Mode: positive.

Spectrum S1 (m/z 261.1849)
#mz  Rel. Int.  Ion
67.0544  8  C5H7+
71.0129  10  C3H3O2+
81.0701  10  C6H9+
91.0546  12  C7H7+
93.0700  9  C7H9+
105.0697  9  C8H9+
107.0853  8  C8H11+
117.0697  18  C9H9+
119.0854  11  C9H11+
121.1021  8  C9H13+
131.0859  26  C10H11+
133.1009  8  C10H13+
145.1012  18  C11H13+
159.1168  11  C12H15+
163.0746  8  C10H11O2+ (loss of C7H14)
189.1638  15  C14H21+ (loss of C3H4O2)
191.1792  7  C14H23+ (loss of C3H2O2)
201.1634  22  C15H21+ (loss of C2H4O2)
215.1795  14  C16H23+ (loss of CH2O2)
225.1630  8  C17H21+ (loss of 2 H2O)
243.1742  22  C17H23O+ (loss of H2O)
261.1854  100  C17H25O2+ (precursor)
Call: A weak lead: FA 17:4;O, C17H26O3, [M+H-H2O]+. (p = 0.51) The spectrum may be mixed. Retention time: 670 s. Collision energy 32.

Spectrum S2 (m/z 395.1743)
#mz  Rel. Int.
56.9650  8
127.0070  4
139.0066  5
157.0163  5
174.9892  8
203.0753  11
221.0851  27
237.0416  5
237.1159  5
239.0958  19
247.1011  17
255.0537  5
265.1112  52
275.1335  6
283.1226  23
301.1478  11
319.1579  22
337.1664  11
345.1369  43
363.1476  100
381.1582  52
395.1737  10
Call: Likely calcium adduct ion: CaC16H34NO5Cl+. (p = 0.50). Retention time: 670 s. Collision energy 32.

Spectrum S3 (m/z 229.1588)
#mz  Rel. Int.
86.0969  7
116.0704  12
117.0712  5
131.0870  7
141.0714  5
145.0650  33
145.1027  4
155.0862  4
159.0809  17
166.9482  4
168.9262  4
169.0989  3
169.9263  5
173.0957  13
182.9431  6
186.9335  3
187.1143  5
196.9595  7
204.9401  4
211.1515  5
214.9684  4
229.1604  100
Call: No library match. Formula: undetermined. Losses from the precursor: C4H8 to 173.0957. Small ions: 155.0862 C12H11+. The spectrum may be mixed. Retention time: 670 s. Collision energy 32.

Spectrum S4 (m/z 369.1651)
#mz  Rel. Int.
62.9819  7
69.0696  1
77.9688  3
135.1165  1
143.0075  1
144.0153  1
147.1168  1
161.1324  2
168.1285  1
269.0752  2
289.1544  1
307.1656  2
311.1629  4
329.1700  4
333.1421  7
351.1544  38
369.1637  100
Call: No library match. Formula: undetermined. Losses from the precursor: H2O to 351.1544. Small ions: 161.1324 C12H17+. Retention time: 670 s. Collision energy 32.

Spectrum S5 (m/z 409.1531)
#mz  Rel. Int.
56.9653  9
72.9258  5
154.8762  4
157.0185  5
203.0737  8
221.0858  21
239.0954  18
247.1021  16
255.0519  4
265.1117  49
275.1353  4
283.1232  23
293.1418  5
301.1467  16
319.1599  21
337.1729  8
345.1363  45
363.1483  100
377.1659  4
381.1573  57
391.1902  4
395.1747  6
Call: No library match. Formula: undetermined. Losses from the precursor: CH2O2 to 363.1483, CH2O2 + H2O to 345.1363. Retention time: 670 s. Collision energy 32.

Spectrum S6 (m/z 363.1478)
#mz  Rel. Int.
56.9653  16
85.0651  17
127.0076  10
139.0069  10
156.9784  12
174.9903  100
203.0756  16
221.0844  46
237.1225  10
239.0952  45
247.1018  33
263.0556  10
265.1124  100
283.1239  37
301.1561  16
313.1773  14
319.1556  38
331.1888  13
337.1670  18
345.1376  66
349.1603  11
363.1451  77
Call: Likely calcium adduct ion: CaC15H30NO4Cl+. (p = 0.68). Retention time: 671 s. Collision energy 32.

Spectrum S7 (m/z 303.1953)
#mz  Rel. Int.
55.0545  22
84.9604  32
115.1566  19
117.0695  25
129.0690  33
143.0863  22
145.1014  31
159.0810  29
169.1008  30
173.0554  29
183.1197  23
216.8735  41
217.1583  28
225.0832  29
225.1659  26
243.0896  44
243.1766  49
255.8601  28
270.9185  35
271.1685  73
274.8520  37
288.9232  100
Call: Ion formula C19H27O3+; adduct and structure open. A better scan would help confirm this. Retention time: 671 s. Collision energy 32.

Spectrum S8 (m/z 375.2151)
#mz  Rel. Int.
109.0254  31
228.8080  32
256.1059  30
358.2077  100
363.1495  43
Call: Ion formula C20H32NaO5+; adduct and structure open. A better scan would help confirm this. Much of the strong signal is not assigned to this ion. Retention time: 671 s. Collision energy 32.

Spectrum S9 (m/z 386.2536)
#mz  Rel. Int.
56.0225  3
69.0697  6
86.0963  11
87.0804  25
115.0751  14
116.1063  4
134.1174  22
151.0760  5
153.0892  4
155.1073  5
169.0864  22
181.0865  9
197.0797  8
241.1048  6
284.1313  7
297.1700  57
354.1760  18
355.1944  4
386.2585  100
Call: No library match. Formula candidates: C20H36NO6+ (score 0.84, explains 66%). Assuming C20H36NO6+: assigned ions: 297.1700 C16H25O5+, 181.0865 C10H13O3+, 169.0864 C9H13O3+, 155.1073 C9H15O2+, 151.0760 C9H11O2+, 134.1174 C6H16NO2+, 116.1063 C6H14NO+, 115.0751 C6H11O2+, 87.0804 C5H11O+, 86.0963 C5H12N+, 69.0697 C5H9+. Retention time: 671 s. Collision energy 32.

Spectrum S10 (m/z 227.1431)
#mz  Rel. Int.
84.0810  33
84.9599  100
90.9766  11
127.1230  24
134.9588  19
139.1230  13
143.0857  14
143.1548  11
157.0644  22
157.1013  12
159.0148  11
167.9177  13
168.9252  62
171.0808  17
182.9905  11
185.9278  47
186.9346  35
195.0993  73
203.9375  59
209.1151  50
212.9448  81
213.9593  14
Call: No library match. Formula: undetermined. Small ions: 157.1013 C12H13+, 143.0857 C11H11+. The spectrum may be mixed. Retention time: 672 s. Collision energy 32.

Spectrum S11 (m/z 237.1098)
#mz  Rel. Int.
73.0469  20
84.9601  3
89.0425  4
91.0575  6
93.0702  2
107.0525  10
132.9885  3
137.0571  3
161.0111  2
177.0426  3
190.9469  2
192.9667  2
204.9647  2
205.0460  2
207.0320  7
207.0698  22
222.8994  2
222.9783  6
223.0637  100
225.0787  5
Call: Likely siloxane background ion. (p = 0.95) The spectrum may be mixed. Retention time: 672 s. Collision energy 32.

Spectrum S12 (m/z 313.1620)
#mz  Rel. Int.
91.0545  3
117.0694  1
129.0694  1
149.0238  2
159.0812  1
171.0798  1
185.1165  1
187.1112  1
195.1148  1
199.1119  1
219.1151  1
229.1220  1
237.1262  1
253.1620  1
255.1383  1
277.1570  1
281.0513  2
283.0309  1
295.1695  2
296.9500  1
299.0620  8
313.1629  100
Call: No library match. Formula: undetermined. Small ions: 91.0545 C7H7+. Retention time: 673 s. Collision energy 32.

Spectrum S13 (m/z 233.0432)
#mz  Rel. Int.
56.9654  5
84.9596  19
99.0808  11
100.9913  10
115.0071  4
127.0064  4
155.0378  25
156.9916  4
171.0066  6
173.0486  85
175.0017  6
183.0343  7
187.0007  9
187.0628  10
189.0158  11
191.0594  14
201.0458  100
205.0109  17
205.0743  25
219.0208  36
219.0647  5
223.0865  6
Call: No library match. Formula: undetermined. The spectrum may be mixed. Retention time: 673 s. Collision energy 32.

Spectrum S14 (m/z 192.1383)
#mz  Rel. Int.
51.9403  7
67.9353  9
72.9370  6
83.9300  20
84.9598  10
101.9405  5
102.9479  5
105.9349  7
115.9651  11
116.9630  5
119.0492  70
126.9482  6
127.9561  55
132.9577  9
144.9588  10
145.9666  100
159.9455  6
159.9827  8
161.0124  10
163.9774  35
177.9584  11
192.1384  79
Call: Ion formula C12H18NO+; adduct and structure open. Much of the strong signal is not assigned to this ion. The spectrum may be mixed. Retention time: 673 s. Collision energy 32.

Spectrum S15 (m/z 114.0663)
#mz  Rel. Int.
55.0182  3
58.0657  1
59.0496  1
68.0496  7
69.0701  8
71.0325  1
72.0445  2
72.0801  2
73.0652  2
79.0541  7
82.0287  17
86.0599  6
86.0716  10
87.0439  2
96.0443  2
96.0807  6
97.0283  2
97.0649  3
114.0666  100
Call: Ion formula C4H8N3O+; adduct and structure open. The spectrum may be mixed. Retention time: 673 s. Collision energy 32.

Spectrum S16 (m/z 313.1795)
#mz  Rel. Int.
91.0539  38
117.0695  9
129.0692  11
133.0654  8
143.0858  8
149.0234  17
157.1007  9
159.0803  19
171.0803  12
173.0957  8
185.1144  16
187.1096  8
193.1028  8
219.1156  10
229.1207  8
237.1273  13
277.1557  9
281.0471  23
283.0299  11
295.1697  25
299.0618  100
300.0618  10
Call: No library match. Formula: undetermined. Small ions: 157.1007 C12H13+, 143.0858 C11H11+, 117.0695 C9H9+, 91.0539 C7H7+. The spectrum may be mixed. Retention time: 675 s. Collision energy 32.

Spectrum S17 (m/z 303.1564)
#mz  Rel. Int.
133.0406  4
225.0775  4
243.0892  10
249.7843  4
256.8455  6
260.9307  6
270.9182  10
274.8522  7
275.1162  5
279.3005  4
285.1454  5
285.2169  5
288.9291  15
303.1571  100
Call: Ion formula C16H24NaO4+; adduct and structure open. A better scan would help confirm this. Retention time: 675 s. Collision energy 32.

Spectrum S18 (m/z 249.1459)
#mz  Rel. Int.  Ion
79.0542  11  C6H7+
81.0699  13  C6H9+
91.0543  12  C7H7+
93.0703  27  C7H9+
105.0696  14  C8H9+
107.0852  16  C8H11+
119.0854  23  C9H11+
121.1012  15  C9H13+
133.1017  26  C10H13+
135.1169  13  C10H15+
147.1168  26  C11H15+
161.0957  10  C11H13O+ (loss of C2H9NaO2)
170.9585  14
174.9014  12
175.1115  11  C12H15O+ (loss of CH7NaO2)
188.9671  20
189.1640  21
202.8964  21
202.9833  13
220.9065  30
231.1754  17
249.1451  100  C13H22NaO3+ (precursor)
Call: Likely formula C13H22O3 ([M+Na]+, ion C13H22NaO3+). Another ion of the same compound would help confirm this. (p = 0.74) The spectrum may be mixed. Retention time: 675 s. Collision energy 32.

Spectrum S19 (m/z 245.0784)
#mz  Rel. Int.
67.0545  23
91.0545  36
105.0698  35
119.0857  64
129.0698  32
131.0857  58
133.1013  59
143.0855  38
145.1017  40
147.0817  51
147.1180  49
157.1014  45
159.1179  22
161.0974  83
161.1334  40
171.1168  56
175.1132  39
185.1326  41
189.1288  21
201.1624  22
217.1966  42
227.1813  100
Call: Best ion formula, uncertain: C12H14NaO4+. The spectrum may be mixed. Retention time: 675 s. Collision energy 32.

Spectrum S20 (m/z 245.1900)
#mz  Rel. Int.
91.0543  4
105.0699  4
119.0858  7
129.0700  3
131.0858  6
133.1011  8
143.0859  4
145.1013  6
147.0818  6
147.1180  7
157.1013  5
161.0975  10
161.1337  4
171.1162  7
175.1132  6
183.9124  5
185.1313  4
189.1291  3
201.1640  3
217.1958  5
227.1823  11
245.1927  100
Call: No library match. Formula: undetermined. Losses from the precursor: CO to 217.1958. Small ions: 157.1013 C12H13+, 145.1013 C11H13+, 143.0859 C11H11+, 133.1011 C10H13+, 131.0858 C10H11+, 129.0700 C10H9+, 119.0858 C9H11+, 105.0699 C8H9+, 91.0543 C7H7+. Retention time: 676 s. Collision energy 32.

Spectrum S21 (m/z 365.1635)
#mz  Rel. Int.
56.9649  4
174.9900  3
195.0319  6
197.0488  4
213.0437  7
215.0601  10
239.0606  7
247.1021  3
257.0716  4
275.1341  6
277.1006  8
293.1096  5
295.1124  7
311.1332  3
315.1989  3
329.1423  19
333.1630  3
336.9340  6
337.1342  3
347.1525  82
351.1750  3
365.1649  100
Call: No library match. Formula: undetermined. Losses from the precursor: H2O to 347.1525, 2 H2O to 329.1423. Retention time: 676 s. Collision energy 32.

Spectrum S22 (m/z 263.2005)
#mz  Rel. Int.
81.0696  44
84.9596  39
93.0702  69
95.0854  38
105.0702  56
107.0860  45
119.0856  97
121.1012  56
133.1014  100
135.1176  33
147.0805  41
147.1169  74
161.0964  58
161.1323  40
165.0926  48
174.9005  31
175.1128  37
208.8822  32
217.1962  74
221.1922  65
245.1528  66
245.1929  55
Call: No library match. Formula candidates: C17H27O2+ (score 0.78, explains 62%). Assuming C17H27O2+: main product ions: 217.1962 C16H25+, 175.1128 C12H15O+, 161.1323 C12H17+, 161.0964 C11H13O+, 147.1169 C11H15+, 147.0805 C10H11O+, 135.1176 C10H15+, 133.1014 C10H13+, 121.1012 C9H13+, 119.0856 C9H11+, 107.0860 C8H11+, 105.0702 C8H9+, 95.0854 C7H11+, 93.0702 C7H9+, 81.0696 C6H9+. Losses from the precursor: CH2O2 to 217.1962. Retention time: 676 s. Collision energy 32.

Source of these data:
Species: Homo sapiens
Mass spectrometer: Thermo Q Exactive HF-X Orbitrap
Study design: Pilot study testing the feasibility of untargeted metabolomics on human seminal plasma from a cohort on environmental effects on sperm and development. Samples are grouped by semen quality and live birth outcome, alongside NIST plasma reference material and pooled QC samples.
Birth outcome: Live birth
Material: seminal plasma
Clinical group: normal semen quality
Sample metadata: seminal quality: NSQ
Title: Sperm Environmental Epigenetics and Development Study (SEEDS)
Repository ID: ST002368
